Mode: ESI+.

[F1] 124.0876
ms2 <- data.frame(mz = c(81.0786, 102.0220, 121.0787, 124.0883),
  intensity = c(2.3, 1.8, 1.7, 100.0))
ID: Ion formula probably C6H10N3+. This scan alone may not settle the call. Eluted at 574 s.

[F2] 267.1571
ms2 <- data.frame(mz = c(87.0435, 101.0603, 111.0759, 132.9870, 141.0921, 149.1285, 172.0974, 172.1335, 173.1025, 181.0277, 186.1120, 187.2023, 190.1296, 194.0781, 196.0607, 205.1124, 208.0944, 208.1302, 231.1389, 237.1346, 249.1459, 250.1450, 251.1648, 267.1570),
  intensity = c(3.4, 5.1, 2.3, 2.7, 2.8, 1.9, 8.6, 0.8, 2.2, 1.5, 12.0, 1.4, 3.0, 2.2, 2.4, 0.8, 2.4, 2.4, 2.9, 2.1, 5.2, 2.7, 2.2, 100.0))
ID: Losses from the precursor: H2O to 249.1459. Small ions: 101.0603 C5H9O2+, 87.0435 C4H7O2+. Tentative formulas, best first: C10H23N2O6+, score 0.31. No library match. Eluted at 575 s.

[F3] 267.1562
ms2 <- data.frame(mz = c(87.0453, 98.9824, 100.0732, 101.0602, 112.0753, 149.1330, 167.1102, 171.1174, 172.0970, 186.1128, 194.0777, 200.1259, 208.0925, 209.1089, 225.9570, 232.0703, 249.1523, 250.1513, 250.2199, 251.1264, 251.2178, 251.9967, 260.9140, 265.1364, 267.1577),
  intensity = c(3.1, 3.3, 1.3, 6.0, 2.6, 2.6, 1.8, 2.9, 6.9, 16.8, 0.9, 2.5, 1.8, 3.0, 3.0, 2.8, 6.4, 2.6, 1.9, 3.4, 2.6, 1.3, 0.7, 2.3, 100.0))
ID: Small ions: 101.0602 C5H9O2+. Formula: undetermined. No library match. Eluted at 577 s.

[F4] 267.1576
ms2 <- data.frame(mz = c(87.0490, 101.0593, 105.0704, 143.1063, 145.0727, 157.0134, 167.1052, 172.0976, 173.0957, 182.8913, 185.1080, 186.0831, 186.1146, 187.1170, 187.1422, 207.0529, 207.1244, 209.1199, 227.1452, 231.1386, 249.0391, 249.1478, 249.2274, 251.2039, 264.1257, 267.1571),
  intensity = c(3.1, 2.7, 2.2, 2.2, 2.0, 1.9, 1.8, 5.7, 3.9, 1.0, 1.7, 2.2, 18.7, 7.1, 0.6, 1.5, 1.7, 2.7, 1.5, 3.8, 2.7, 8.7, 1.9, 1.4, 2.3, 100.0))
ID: Ion formula probably C15H23O4+. This spectrum alone may not be enough to confirm it. Eluted at 578 s.

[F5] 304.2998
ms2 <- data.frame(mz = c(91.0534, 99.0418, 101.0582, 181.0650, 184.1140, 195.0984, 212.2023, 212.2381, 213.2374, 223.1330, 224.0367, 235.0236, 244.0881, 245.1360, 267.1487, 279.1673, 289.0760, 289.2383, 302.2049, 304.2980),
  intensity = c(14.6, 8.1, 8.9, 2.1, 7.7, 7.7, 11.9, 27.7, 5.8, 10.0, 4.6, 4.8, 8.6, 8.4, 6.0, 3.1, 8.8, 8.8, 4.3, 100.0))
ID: Composition C21H38N+; not identified further. Eluted at 581 s.

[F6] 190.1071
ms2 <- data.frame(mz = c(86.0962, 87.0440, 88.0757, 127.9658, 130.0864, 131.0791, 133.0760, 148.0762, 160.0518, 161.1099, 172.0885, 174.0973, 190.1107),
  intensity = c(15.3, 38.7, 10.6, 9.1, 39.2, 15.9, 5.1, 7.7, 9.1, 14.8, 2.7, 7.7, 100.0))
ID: Losses from the precursor: C2H4O2 to 130.0864. Small ions: 133.0760 C8H9N2+, 88.0757 C4H10NO+, 87.0440 C4H7O2+, 86.0962 C5H12N+. Formula: undetermined. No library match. Eluted at 583 s.

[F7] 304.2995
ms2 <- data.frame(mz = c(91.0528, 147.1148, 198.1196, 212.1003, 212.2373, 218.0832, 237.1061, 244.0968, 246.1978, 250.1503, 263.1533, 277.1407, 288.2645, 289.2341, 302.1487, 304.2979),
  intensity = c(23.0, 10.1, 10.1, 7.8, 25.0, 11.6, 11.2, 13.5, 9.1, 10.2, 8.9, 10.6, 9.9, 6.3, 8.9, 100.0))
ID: Composition C21H38N+; not identified further. Eluted at 584 s.

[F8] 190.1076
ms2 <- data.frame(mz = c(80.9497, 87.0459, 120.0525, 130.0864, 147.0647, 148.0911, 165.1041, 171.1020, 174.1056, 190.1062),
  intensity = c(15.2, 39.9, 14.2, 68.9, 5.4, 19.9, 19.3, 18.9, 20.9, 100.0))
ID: Composition C8H16NO4+; not identified further. Eluted at 585 s.

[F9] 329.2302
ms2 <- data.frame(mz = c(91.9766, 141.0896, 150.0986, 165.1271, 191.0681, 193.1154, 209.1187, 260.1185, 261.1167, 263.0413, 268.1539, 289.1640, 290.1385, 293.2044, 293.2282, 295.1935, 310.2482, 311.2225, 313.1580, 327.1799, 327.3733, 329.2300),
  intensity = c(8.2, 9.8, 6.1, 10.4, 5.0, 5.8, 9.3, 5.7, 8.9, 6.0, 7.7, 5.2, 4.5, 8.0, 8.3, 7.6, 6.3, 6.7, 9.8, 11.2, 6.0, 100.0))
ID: Ion formula probably C18H33O5+. This spectrum alone may not be enough to confirm it. Eluted at 586 s.

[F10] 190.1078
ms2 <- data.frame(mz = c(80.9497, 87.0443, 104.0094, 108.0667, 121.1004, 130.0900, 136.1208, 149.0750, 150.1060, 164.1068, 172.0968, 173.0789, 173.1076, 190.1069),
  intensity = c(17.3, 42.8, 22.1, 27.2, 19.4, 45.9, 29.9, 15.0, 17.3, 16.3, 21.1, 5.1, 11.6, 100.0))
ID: Ion formula probably C8H16NO4+. Eluted at 587 s.

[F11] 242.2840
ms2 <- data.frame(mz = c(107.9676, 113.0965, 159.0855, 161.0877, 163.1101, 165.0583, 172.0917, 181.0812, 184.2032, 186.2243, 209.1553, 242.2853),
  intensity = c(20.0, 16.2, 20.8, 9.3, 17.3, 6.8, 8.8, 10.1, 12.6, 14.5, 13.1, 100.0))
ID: Ion formula probably C16H36N+. Eluted at 590 s.

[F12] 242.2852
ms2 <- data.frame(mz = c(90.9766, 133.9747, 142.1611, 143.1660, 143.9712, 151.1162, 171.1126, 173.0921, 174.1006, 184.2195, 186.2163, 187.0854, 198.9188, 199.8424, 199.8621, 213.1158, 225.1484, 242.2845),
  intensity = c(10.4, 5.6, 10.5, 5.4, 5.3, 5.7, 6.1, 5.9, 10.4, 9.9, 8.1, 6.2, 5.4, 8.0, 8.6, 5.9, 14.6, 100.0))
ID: Ion formula probably C16H36N+. Eluted at 591 s.

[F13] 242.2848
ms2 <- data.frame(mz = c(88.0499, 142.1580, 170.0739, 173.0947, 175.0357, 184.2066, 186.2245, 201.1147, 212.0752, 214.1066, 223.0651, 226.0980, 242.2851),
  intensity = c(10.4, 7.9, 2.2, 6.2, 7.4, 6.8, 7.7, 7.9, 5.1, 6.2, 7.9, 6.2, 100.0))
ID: Composition C16H36N+; not identified further. Eluted at 592 s.

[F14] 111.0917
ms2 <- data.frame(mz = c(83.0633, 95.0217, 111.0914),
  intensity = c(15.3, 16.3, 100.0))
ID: Ion formula probably C6H11N2+. This scan alone may not settle the call. Eluted at 592 s.

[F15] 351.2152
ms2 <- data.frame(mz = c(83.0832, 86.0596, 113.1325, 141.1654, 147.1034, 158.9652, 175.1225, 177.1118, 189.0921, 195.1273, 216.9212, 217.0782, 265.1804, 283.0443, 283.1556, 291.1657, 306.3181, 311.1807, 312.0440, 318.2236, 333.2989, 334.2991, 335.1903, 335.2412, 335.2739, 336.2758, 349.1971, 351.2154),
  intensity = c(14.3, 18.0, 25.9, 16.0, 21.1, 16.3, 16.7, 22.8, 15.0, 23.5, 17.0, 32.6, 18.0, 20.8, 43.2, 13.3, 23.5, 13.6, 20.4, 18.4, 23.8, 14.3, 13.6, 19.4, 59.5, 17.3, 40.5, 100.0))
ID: Small ions: 113.1325 C8H17+, 86.0596 C4H8NO+. Formula: undetermined. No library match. Eluted at 593 s.

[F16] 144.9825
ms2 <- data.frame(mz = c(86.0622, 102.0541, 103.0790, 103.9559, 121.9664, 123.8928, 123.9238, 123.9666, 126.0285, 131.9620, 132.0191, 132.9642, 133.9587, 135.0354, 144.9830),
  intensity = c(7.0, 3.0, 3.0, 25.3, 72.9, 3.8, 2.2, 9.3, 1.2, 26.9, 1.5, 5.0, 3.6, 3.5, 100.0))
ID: Ion formula probably C5H2N2NaS+. This scan alone may not settle the call. Some main peaks are unassigned, so the spectrum may be mixed. Eluted at 593 s.

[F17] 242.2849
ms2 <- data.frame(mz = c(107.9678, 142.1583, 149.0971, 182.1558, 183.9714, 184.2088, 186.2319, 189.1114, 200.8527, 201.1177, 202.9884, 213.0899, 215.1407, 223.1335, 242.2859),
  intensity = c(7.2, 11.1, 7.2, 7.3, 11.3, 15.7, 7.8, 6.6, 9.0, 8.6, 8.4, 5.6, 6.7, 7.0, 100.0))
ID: Ion formula probably C16H36N+. Eluted at 594 s.

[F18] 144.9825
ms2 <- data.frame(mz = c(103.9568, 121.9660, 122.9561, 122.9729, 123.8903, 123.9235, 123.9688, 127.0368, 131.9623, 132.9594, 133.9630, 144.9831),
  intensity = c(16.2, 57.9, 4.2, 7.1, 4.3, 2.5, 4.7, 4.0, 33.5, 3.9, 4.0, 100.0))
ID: Reads as inorganic or metal-containing ion. (p = 0.80). Eluted at 595 s.

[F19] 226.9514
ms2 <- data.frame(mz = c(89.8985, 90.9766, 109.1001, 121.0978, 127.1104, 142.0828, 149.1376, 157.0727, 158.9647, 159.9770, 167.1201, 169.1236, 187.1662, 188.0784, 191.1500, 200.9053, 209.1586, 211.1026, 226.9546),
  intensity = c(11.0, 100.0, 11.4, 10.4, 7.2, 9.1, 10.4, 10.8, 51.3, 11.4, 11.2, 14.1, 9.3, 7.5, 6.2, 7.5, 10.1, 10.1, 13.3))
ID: Likely salt cluster ion: C3HO4F3Na3+. This scan alone may not settle the call. (p = 0.95). Eluted at 596 s.

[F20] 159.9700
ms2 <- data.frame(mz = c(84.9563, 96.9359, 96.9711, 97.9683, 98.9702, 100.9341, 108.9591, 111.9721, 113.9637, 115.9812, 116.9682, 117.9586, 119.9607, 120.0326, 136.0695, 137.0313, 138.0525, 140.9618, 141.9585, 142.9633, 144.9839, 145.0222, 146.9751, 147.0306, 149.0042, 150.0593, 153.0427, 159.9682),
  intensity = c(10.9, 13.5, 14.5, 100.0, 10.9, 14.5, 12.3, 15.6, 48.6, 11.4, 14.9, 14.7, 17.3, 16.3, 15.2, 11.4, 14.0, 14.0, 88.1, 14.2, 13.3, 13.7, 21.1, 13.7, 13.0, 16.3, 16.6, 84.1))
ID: Losses from the precursor: H2O to 141.9585, C2H2O to 117.9586, CH2O2 to 113.9637. Formula: undetermined. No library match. Eluted at 600 s.

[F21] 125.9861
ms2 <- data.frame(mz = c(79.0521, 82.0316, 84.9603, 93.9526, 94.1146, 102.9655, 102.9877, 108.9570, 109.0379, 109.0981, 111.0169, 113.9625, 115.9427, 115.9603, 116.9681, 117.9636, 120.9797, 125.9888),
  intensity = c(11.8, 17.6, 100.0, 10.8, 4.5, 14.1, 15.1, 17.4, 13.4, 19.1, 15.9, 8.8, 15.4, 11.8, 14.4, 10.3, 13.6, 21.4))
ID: Reads as inorganic or metal-containing ion. This scan alone may not settle the call. (p = 0.77). Eluted at 601 s.

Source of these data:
Listed for the study as a whole: Homo sapiens, environmental samples
Acquired on: maXis
Preparation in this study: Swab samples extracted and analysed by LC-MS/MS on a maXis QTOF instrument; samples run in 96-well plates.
Material: house floor surface
Data set: Amazon skin and environmental samples
Keywords: Amazon, skin, environment
